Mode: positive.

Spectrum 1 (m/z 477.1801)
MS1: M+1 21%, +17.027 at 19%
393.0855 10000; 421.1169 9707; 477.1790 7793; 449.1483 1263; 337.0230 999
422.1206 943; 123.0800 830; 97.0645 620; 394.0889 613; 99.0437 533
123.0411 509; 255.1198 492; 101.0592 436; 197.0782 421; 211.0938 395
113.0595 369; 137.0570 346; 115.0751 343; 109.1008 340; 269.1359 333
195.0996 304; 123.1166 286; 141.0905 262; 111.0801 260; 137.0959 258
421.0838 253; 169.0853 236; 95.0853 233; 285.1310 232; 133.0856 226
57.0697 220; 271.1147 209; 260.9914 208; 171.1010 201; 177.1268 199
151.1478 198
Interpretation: Tentative composition C21H35O8P2+. A better scan would help confirm this. (p = 0.73). Retention time: 13.9 min. Collision energy 20.
Assigned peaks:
- 477.1790 C21H35O8P2+ (precursor)
- 449.1483 C19H31O8P2+ (loss of C2H4)
- 421.1169 C17H27O8P2+ (loss of C4H8)
- 393.0855 C15H23O8P2+ (loss of C6H12)
- 337.0230 C11H15O8P2+
- 123.0800 C8H11O+
- 101.0592 C5H9O2+
- 99.0437 C5H7O2+
- 97.0645 C6H9O+
Chance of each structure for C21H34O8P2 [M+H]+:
- CCOP1(=O)OCC2(CO1)COP(=O)(Oc1ccc(C(C)(C)C)cc1C(C)(C)C)OC2 (in silico), p=0.07
- CCOP1(=O)OCC2(CO1)COP(=O)(Oc1c(C(C)(C)C)cccc1C(C)(C)C)OC2 (in silico), p=0.03
- none of these, p=0.90

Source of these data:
Organism or sample type: Homo sapiens
MS platform: Thermo Orbitrap Fusion Lumos Tribrid
Health: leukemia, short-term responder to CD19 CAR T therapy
Treatment: untreated control
Material: CAR-T cells
Method: reversed-phase positive mode
Sample metadata: outcome: Short term responders
Project: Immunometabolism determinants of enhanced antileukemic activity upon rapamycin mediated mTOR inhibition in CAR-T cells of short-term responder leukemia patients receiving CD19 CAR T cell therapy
